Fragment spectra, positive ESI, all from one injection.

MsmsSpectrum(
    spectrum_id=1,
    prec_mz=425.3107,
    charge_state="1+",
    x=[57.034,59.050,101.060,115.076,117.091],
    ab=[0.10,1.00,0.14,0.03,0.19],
    ann=["C3H5O+","C3H7O+","C5H9O2+","","C6H13O2+"]
)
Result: [M+H]+ of C21H44O8, probably PPG (7), CC(O)COC(C)COC(C)COC(C)COC(C)COC(C)COC(C)CO. RT = 8.9 min.
Candidates for C21H44O8 [M+H]+, with the chance of each: PPG (7), CC(O)COC(C)COC(C)COC(C)COC(C)COC(C)COC(C)CO 0.72; not listed 0.28

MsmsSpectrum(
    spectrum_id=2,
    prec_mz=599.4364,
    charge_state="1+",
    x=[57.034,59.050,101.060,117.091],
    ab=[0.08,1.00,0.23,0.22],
    ann=["C3H5O+","C3H7O+","C5H9O2+","C6H13O2+"]
)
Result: [M+H]+ of C30H62O11; a weak lead is CC(O)COC(C)COC(C)COC(C)COC(C)COCC(C)OCC(C)OCC(C)OCC(C)OCC(C)O or something close to it. RT = 8.8 min.
Candidates for C30H62O11 [M+H]+, with the chance of each: PPG (10), CC(O)COC(C)COC(C)COC(C)COC(C)COC(C)COC(C)COC(C)COC(C)COC(C)CO 0.30; CC(O)COC(C)COC(C)COC(C)COC(C)COCC(C)OCC(C)OCC(C)OCC(C)OCC(C)O 0.13; not listed 0.57

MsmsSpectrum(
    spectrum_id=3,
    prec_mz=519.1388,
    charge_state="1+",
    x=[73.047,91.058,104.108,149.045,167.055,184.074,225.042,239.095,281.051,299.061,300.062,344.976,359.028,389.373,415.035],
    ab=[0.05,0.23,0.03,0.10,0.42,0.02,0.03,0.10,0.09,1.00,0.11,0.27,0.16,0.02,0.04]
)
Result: Reads as siloxane background ion. RT = 9.0 min

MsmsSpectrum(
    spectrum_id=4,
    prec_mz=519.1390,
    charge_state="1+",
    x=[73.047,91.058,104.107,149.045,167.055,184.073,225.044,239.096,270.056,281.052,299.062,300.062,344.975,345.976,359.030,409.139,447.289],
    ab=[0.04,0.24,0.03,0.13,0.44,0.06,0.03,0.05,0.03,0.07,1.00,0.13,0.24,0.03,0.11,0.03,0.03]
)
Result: Reads as siloxane background ion. RT = 8.9 min

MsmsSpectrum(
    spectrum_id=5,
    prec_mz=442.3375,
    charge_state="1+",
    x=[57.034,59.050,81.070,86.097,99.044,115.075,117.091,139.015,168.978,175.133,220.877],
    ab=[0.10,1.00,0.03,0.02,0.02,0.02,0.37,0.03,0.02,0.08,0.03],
    ann=["C3H5O+","C3H7O+","","","","","C6H13O2+","","","C9H19O3+",""]
)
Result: [M+NH4]+ of C21H44O8, probably PPG (7), CC(O)COC(C)COC(C)COC(C)COC(C)COC(C)COC(C)CO. RT = 8.9 min.
Candidates for C21H44O8 [M+NH4]+, with the chance of each: PPG (7), CC(O)COC(C)COC(C)COC(C)COC(C)COC(C)COC(C)CO 0.84; CC(O)COCC(C)OCC(C)OCC(C)OCC(C)OCC(C)OCC(C)O 0.03; not listed 0.13

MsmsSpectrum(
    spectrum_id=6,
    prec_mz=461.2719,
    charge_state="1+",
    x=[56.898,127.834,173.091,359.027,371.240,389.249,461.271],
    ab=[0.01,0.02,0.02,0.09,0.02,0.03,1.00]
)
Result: Reads as siloxane background ion. RT = 8.9 min

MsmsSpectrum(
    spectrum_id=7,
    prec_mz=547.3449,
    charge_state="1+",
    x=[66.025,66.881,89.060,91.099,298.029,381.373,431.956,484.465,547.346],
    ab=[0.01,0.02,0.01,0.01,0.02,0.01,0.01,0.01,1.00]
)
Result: Best ion formula, uncertain: C26H52NaO10+. This ion alone may not settle the call. RT = 9.0 min

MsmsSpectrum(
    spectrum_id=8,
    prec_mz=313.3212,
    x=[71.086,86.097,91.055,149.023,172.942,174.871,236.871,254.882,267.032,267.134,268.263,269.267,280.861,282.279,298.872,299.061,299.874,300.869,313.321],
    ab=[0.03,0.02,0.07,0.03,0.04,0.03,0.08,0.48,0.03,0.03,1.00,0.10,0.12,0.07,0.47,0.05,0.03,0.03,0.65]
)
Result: Best ion formula, uncertain: C19H41N2O+. RT = 8.9 min

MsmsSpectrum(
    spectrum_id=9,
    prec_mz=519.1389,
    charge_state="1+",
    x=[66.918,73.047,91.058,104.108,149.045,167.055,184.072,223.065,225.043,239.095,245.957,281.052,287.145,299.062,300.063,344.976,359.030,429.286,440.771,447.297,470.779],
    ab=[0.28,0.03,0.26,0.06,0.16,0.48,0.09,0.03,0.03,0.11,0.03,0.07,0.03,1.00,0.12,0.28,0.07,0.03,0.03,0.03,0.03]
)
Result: Reads as siloxane background ion. RT = 9.1 min

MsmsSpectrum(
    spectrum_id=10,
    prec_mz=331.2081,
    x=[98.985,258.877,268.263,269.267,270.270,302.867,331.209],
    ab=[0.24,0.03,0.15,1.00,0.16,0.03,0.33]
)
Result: Best ion formula, uncertain: C15H32NaO6+. This ion alone may not settle the call. Much of the strong signal is not assigned to this ion. RT = 8.9 min

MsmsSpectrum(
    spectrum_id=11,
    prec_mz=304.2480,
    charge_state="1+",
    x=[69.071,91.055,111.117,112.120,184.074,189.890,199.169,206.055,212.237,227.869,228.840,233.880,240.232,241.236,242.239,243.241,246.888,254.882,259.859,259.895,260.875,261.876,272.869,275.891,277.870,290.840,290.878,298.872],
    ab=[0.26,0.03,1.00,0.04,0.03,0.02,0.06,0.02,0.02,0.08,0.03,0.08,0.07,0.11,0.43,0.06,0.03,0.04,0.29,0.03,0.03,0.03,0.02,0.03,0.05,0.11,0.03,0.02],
    ann=["C5H9+","","C8H15+ (C8H19NO4 lost)","","","","","","","","","","","","","","","","","","","","","","","","",""]
)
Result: [M+NH4]+ of C16H30O4; best candidate, uncertain: 2,2,4-Trimethyl-1,3-pentadienol diisobutyrate, CC(C)C(=O)OCC(C)(C)C(OC(=O)C(C)C)C(C)C. RT = 9.0 min.
Candidates for C16H30O4 [M+NH4]+, with the chance of each: 2,2,4-Trimethyl-1,3-pentadienol diisobutyrate, CC(C)C(=O)OCC(C)(C)C(OC(=O)C(C)C)C(C)C 0.69; (3-butanoyloxy-2,2,4-trimethylpentyl) butanoate, CCCC(=O)OCC(C)(C)C(OC(=O)CCC)C(C)C 0.05; not listed 0.26

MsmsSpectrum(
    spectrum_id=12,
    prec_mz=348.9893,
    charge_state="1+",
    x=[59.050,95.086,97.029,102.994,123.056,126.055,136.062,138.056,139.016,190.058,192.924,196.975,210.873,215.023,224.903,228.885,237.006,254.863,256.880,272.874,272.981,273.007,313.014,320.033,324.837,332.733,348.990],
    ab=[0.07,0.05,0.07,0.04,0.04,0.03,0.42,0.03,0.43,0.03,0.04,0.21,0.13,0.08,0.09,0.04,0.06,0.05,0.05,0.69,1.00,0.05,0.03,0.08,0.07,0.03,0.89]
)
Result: Ion formula C9H18Cl3NaO4P+; adduct and structure open. This scan alone may not settle the call. RT = 9.1 min

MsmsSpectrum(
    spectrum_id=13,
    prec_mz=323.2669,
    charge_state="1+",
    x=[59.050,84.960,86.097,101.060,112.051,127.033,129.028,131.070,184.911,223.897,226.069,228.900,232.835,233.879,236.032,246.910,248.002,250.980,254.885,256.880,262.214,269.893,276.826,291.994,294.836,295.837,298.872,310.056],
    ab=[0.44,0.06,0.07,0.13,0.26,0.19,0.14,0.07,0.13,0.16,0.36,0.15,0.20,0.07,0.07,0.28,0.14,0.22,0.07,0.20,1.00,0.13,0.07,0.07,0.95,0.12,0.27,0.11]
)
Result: Best ion formula, uncertain: C17H36N2NaO2+. Much of the strong signal is not assigned to this ion. RT = 9.0 min

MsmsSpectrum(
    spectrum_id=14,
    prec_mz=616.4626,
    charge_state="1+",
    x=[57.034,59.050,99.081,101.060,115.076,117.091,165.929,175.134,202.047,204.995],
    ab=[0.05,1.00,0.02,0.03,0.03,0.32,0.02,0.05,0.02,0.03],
    ann=["C3H5O+","C3H7O+","","","","C6H13O2+","","C9H19O3+","",""]
)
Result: [M+NH4]+ of C30H62O11; best candidate, uncertain: PPG (10), CC(O)COC(C)COC(C)COC(C)COC(C)COC(C)COC(C)COC(C)COC(C)COC(C)CO. RT = 8.8 min.
Candidates for C30H62O11 [M+NH4]+, with the chance of each: PPG (10), CC(O)COC(C)COC(C)COC(C)COC(C)COC(C)COC(C)COC(C)COC(C)COC(C)CO 0.58; CC(O)COC(C)COC(C)COC(C)COC(C)COCC(C)OCC(C)OCC(C)OCC(C)OCC(C)O 0.06; not listed 0.36

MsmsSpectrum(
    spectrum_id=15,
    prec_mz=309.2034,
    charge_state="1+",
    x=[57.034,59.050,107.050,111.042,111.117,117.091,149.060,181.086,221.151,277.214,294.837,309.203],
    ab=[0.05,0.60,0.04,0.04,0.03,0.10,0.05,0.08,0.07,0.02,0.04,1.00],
    ann=["C3H5O+","C3H7O+","C7H7O+","C4H8NaO2+ (C12H22O2 lost)","C8H15+ (C8H15NaO4 lost)","C6H13O2+ (C10H17NaO2 lost)","","","C12H22NaO2+ (C4H8O2 lost)","","","C16H30NaO4+ precursor"]
)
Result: [M+Na]+ of C16H30O4; best candidate, uncertain: 2,2,4-Trimethyl-1,3-pentadienol diisobutyrate, CC(C)C(=O)OCC(C)(C)C(OC(=O)C(C)C)C(C)C. RT = 9.1 min.
Candidates for C16H30O4 [M+Na]+, with the chance of each: 2,2,4-Trimethyl-1,3-pentadienol diisobutyrate, CC(C)C(=O)OCC(C)(C)C(OC(=O)C(C)C)C(C)C 0.52; not listed 0.48

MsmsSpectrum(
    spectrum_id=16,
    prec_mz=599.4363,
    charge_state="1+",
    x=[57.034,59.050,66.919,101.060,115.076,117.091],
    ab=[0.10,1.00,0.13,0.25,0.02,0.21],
    ann=["C3H5O+","C3H7O+","","C5H9O2+","","C6H13O2+"]
)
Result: [M+H]+ of C30H62O11; a weak lead is CC(O)COC(C)COC(C)COC(C)COC(C)COCC(C)OCC(C)OCC(C)OCC(C)OCC(C)O or something close to it. Likely class: Organooxygen compounds. RT = 8.9 min.
Candidates for C30H62O11 [M+H]+, with the chance of each: PPG (10), CC(O)COC(C)COC(C)COC(C)COC(C)COC(C)COC(C)COC(C)COC(C)COC(C)CO 0.30; CC(O)COC(C)COC(C)COC(C)COC(C)COCC(C)OCC(C)OCC(C)OCC(C)OCC(C)O 0.13; not listed 0.57

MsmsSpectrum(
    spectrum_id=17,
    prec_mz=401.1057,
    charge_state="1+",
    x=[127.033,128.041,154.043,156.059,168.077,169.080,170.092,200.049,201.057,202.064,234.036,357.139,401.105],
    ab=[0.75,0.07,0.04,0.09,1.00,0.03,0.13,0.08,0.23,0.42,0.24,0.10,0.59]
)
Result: By mass alone: 168.077 C7H10N3O2+. Tentative formulas, best first: C14H21N6O4S2+, score 0.09. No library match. RT = 9.0 min

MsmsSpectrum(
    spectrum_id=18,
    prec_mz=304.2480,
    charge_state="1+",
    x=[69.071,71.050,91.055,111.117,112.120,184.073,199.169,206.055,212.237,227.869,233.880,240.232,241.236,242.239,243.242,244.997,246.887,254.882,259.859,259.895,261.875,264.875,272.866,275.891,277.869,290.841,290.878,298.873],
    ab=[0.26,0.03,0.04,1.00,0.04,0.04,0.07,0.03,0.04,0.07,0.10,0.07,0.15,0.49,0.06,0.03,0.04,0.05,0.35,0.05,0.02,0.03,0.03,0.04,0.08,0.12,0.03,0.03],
    ann=["C5H9+","","C7H7+","C8H15+ (C8H19NO4 lost)","","","","","","","","C15H30NO+ (CH2O2 + H2O lost)","","","","","","","","","","","","","","","",""]
)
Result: [M+NH4]+ of C16H30O4; best candidate, uncertain: 2,2,4-Trimethyl-1,3-pentadienol diisobutyrate, CC(C)C(=O)OCC(C)(C)C(OC(=O)C(C)C)C(C)C. RT = 8.8 min.
Candidates for C16H30O4 [M+NH4]+, with the chance of each: 2,2,4-Trimethyl-1,3-pentadienol diisobutyrate, CC(C)C(=O)OCC(C)(C)C(OC(=O)C(C)C)C(C)C 0.69; (3-butanoyloxy-2,2,4-trimethylpentyl) butanoate, CCCC(=O)OCC(C)(C)C(OC(=O)CCC)C(C)C 0.05; not listed 0.26

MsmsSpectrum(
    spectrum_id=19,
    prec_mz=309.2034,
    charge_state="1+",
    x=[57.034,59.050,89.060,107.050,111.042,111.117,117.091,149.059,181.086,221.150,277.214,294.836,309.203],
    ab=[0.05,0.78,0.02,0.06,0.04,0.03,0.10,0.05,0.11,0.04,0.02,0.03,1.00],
    ann=["C3H5O+","C3H7O+","","C7H7O+","C4H8NaO2+ (C12H22O2 lost)","C8H15+ (C8H15NaO4 lost)","C6H13O2+ (C10H17NaO2 lost)","","","","","","C16H30NaO4+ precursor"]
)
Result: [M+Na]+ of C16H30O4; best candidate, uncertain: 2,2,4-Trimethyl-1,3-pentadienol diisobutyrate, CC(C)C(=O)OCC(C)(C)C(OC(=O)C(C)C)C(C)C. RT = 8.9 min.
Candidates for C16H30O4 [M+Na]+, with the chance of each: 2,2,4-Trimethyl-1,3-pentadienol diisobutyrate, CC(C)C(=O)OCC(C)(C)C(OC(=O)C(C)C)C(C)C 0.52; not listed 0.48

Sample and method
Organism or sample type: Bathymodiolus childressi
MS platform: Q Exactive
Preparation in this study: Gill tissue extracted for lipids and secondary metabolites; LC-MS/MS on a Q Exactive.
Study design: Gill tissue from different Bathymodiolus mussel species was extracted to profile lipids and secondary metabolites by LC-MS/MS. The design compares species, with several individuals per species.
Run details: material: gill tissue
Dataset: Bathymodiolus comp
Repository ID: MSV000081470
